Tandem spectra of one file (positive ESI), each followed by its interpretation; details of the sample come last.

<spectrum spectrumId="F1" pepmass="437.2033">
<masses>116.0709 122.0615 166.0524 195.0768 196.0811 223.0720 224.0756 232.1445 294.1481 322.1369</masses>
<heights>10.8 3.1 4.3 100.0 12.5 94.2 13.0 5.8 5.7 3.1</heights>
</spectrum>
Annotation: Best ion formula, uncertain: C20H29N4O7+. (p = 0.58). It comes off at 2.5 min.
Peaks:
  116.0709 C5H10NO2+
  195.0768 C9H11N2O3+
  223.0720 C10H11N2O4+
  232.1445 C13H18N3O+

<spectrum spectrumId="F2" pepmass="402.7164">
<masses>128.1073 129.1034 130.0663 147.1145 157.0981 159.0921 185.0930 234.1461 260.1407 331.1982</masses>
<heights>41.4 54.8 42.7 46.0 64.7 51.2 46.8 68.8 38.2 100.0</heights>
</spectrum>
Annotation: Low-mass fragments fit 159.0921 C10H11N2+, 130.0663 C9H8N+, 129.1034 C6H13N2O+. Often a marker: 159.0921 (tryptophan immonium), 130.0663 (indole methylene); isomers are possible. It comes off at 2.6 min.

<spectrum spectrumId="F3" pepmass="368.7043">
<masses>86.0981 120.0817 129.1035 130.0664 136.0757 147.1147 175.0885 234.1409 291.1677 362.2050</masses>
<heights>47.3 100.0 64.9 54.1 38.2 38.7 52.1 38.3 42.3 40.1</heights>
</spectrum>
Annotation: Low-mass fragments fit 130.0664 C9H8N+, 129.1035 C6H13N2O+, 120.0817 C8H10N+. Often a marker: 130.0664 (indole methylene), 120.0817 (phenylalanine immonium); isomers are possible. It comes off at 2.6 min.

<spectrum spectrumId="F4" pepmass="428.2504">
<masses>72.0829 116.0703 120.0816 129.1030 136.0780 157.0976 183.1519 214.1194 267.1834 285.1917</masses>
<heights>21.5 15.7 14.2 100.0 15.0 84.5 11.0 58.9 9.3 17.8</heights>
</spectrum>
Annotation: Tentatively CC(C)C(NC(=O)CN)C(=O)NCC(=O)NC(C(=O)N1CCCC1C(=O)O)C(C)C or a related isomer (C19H33N5O6, [M+H]+). Likely class: Polypeptides. (p = 0.59). It comes off at 2.6 min.
Peaks:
  120.0816 C8H10N+
  129.1030 C6H13N2O+
  157.0976 C7H13N2O2+
  214.1194 C9H16N3O3+
Candidates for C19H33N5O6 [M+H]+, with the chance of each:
  CC(C)C(NC(=O)CN)C(=O)NCC(=O)NC(C(=O)N1CCCC1C(=O)O)C(C)C: 59%
  other: 41%

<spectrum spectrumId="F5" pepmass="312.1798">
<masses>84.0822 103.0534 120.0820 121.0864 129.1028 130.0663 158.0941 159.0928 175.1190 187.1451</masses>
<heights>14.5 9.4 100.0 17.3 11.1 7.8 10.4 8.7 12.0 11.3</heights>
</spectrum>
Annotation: Low-mass fragments fit 159.0928 C10H11N2+, 130.0663 C9H8N+, 120.0820 C8H10N+, 84.0822 C5H10N+. Often a marker: 120.0820 (phenylalanine immonium); isomers are possible. It comes off at 2.6 min.

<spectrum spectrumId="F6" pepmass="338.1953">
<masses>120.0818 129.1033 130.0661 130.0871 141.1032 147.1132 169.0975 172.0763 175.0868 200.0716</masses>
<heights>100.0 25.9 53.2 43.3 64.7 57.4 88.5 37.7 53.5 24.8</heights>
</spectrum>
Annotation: Best ion formula, uncertain: C16H29NNaO5+. This ion alone may not settle the call. It comes off at 2.7 min.

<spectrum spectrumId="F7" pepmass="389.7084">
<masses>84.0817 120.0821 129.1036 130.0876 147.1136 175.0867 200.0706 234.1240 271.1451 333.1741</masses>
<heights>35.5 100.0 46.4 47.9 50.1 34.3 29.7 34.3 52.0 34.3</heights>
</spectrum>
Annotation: Low-mass fragments fit 147.1136 C6H15N2O2+, 130.0876 C6H12NO2+, 129.1036 C6H13N2O+, 120.0821 C8H10N+, 84.0817 C5H10N+. Often a marker: 120.0821 (phenylalanine immonium), 84.0817 (lysine or pipecolate immonium); isomers are possible. It comes off at 2.7 min.

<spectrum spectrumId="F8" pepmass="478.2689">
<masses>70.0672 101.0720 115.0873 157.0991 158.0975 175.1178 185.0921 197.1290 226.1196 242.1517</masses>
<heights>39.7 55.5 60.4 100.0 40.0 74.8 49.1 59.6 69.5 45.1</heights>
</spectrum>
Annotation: Low-mass fragments fit 158.0975 C11H12N+, 115.0873 C5H11N2O+, 101.0720 C4H9N2O+. It comes off at 2.7 min.

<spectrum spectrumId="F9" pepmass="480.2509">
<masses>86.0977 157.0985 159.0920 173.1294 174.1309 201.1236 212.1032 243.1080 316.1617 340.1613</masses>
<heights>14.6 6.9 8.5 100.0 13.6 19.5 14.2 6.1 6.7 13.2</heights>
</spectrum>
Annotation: Low-mass fragments fit 159.0920 C10H11N2+, 86.0977 C5H12N+. It comes off at 2.8 min.

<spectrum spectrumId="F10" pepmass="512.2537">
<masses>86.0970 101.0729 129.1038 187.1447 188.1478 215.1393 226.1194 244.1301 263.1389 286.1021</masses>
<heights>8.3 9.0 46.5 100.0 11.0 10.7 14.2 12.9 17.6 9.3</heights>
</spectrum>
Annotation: Low-mass fragments fit 129.1038 C6H13N2O+, 86.0970 C5H12N+. It comes off at 2.9 min.

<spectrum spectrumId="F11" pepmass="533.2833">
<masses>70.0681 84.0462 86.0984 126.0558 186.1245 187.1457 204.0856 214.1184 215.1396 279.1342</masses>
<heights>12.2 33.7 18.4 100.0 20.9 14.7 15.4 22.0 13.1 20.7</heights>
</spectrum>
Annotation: No annotation. It comes off at 2.9 min.

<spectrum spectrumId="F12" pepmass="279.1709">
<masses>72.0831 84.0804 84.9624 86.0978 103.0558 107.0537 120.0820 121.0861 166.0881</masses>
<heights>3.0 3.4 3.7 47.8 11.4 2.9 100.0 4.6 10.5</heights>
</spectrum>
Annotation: Tentatively H-Phe-Leu-OH, CC(C)CC(NC(=O)C(N)Cc1ccccc1)C(=O)O or a related isomer (C15H22N2O3, [M+H]+). Likely class: Carboxylic acids and derivatives. (p = 0.54). It comes off at 3.0 min.
Peaks:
  86.0978 C5H12N+
  103.0558 C8H7+
  120.0820 C8H10N+
  166.0881 C9H12NO2+

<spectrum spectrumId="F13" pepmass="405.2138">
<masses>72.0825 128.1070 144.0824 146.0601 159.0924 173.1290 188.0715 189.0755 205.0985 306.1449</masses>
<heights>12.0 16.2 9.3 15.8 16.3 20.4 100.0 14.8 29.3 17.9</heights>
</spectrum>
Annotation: Likely CC(C)C(N)C(=O)NC(C(=O)NC(Cc1c[nH]c2ccccc12)C(=O)O)C(C)O or a close isomer (C20H28N4O5, [M+H]+). Likely class: Polypeptides. (p = 0.73). It comes off at 3.0 min.
Peaks:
  128.1070 C7H14NO+
  144.0824 C10H10N+
  146.0601 C9H8NO+
  159.0924 C10H11N2+
  173.1290 C8H17N2O2+
  188.0715 C11H10NO2+
  205.0985 C11H13N2O2+
  306.1449 C15H20N3O4+ loss of C5H9NO
Candidates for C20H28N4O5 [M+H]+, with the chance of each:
  CC(C)C(N)C(=O)NC(C(=O)NC(Cc1c[nH]c2ccccc12)C(=O)O)C(C)O: 73%
  other: 27%

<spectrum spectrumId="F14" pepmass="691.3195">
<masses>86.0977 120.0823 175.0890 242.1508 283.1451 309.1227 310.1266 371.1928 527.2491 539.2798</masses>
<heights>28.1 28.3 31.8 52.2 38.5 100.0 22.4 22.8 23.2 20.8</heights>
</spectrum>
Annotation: Best ion formula, uncertain: C33H47N4O12+. This scan alone may not settle the call. (p = 0.69). It comes off at 3.1 min.
Peaks:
  86.0977 C5H12N+
  120.0823 C8H10N+
  242.1508 C11H20N3O3+
  283.1451 C17H19N2O2+
  527.2491 C26H39O11+
  539.2798 C30H39N2O7+

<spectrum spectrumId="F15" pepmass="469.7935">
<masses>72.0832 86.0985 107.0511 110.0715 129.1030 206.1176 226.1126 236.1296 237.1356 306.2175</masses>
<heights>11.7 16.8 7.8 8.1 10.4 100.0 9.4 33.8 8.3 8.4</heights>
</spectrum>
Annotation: Low-mass fragments fit 110.0715 C5H8N3+. It comes off at 3.1 min.

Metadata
Species: Acinonyx jubatus
MS platform: maXis
Project: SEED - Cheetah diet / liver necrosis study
